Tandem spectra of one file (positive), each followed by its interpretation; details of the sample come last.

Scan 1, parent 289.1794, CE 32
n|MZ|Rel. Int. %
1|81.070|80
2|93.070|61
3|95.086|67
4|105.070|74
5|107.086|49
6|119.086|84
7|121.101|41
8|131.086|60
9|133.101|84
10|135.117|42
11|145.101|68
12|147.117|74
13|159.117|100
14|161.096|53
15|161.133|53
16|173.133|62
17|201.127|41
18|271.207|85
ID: Ion formula C18H25O3+; adduct and structure open. A better scan would help confirm this. Confidence 0.96. The spectrum may be mixed. tR 9.9 min.
Peak assignments: 201.127 = C14H17O+ (loss of C4H8O2); 173.133 = C13H17+; 161.133 = C12H17+; 161.096 = C11H13O+; 159.117 = C12H15+; 147.117 = C11H15+; 145.101 = C11H13+; 135.117 = C10H15+; 133.101 = C10H13+; 131.086 = C10H11+; 121.101 = C9H13+; 119.086 = C9H11+; 107.086 = C8H11+; 105.070 = C8H9+; 95.086 = C7H11+; 93.070 = C7H9+; 81.070 = C6H9+

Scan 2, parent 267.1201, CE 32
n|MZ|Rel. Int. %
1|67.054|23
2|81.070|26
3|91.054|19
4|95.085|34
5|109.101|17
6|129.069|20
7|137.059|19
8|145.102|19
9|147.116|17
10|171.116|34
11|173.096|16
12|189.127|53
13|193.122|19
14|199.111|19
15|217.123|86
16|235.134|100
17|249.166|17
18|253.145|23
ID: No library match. Formula: undetermined. Small ions: 95.085 C7H11+, 91.054 C7H7+, 81.070 C6H9+, 67.054 C5H7+. Possible markers: 91.054 (benzyl or tropylium). tR 9.9 min.

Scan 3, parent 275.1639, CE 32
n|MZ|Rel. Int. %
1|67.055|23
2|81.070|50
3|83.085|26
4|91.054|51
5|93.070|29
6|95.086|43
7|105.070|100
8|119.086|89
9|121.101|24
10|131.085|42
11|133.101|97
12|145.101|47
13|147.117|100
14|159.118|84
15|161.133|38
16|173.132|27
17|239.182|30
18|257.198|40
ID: Ion formula C17H23O3+; adduct and structure open. A better scan would help confirm this. Confidence 0.98. The spectrum may be mixed. tR 10.0 min.
Peak assignments: 173.132 = C13H17+; 161.133 = C12H17+; 159.118 = C12H15+; 147.117 = C11H15+; 145.101 = C11H13+; 133.101 = C10H13+; 131.085 = C10H11+; 121.101 = C9H13+; 119.086 = C9H11+; 105.070 = C8H9+; 95.086 = C7H11+; 93.070 = C7H9+; 91.054 = C7H7+; 83.085 = C6H11+; 81.070 = C6H9+; 67.055 = C5H7+

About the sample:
MS platform: Thermo Q Exactive HF-X Orbitrap
Sample: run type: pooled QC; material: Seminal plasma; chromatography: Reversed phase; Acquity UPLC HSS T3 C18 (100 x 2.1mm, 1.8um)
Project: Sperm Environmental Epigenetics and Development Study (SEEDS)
